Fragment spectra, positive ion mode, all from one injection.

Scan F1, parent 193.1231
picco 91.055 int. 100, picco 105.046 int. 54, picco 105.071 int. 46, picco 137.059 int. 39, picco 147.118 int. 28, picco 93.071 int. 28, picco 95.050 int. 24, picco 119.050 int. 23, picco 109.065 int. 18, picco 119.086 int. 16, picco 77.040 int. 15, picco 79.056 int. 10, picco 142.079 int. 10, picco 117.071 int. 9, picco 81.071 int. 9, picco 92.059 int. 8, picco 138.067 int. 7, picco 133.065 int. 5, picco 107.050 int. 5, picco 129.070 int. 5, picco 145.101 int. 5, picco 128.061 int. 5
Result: [M+H]+ of C12H16O2; best candidate, uncertain: Senkyunolide A, CCCCC1OC(=O)C2=C1CCC=C2. Observed at 354 s.
Possible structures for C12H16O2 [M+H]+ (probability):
- Senkyunolide A, CCCCC1OC(=O)C2=C1CCC=C2: 0.57
- 3-butan-2-yl-4,5-dihydro-3H-2-benzofuran-1-one, CCC(C)C1OC(=O)C2=C1CCC=C2: 0.05
- other: 0.38
Annotated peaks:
- 147.118 C11H15+ (loss of CH2O2)
- 145.101 C11H13+ (loss of CH4O2)
- 137.059 C8H9O2+ (loss of C4H8)
- 133.065 C9H9O+ (loss of C3H8O)
- 129.070 C10H9+ (loss of C2H8O2)
- 119.086 C9H11+ (loss of C3H6O2)
- 117.071 C9H9+ (loss of C3H8O2)
- 109.065 C7H9O+ (loss of C5H8O)
- 107.050 C7H7O+ (loss of C5H10O)
- 105.071 C8H9+ (loss of C4H8O2)
- 95.050 C6H7O+ (loss of C6H10O)
- 93.071 C7H9+ (loss of C5H8O2)
- 91.055 C7H7+ (loss of C5H10O2)
- 77.040 C6H5+ (loss of C6H12O2)

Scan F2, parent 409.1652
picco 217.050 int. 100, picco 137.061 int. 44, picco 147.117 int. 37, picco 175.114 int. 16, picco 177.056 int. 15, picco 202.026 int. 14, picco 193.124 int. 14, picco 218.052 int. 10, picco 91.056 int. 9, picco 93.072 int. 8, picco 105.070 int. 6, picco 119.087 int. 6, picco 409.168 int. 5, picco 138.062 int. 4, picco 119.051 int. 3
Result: Fragments with one fitting formula: 147.117 C11H15+, 137.061 C8H9O2+, 119.087 C9H11+, 105.070 C8H9+. Formula: undetermined. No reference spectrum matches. Observed at 404 s.

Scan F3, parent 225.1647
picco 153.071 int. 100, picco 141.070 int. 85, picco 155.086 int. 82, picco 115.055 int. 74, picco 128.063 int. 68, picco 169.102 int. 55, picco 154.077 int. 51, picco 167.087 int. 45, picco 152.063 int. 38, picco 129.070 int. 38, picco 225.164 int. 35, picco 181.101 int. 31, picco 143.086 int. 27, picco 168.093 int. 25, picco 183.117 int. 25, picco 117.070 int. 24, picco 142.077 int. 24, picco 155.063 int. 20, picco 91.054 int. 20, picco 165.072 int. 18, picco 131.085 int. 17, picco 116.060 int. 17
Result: The ion is C17H21+. Observed at 420 s.
Annotated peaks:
- 225.164 C17H21+ (precursor)
- 183.117 C14H15+ (loss of C3H6)
- 181.101 C14H13+ (loss of C3H8)
- 169.102 C13H13+ (loss of C4H8)
- 168.093 C13H12+•
- 155.086 C12H11+ (loss of C5H10)
- 154.077 C12H10+•
- 143.086 C11H11+ (loss of C6H10)
- 142.077 C11H10+•
- 141.070 C11H9+ (loss of C6H12)
- 131.085 C10H11+ (loss of C7H10)
- 129.070 C10H9+ (loss of C7H12)
- 128.063 C10H8+•
- 117.070 C9H9+ (loss of C8H12)
- 91.054 C7H7+ (loss of C10H14)

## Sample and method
Source given for the study: food metagenome
MS platform: maXis
Material: celery, stalk
Method: dilution 1x
Study: GFOP - subsets - Qemistree
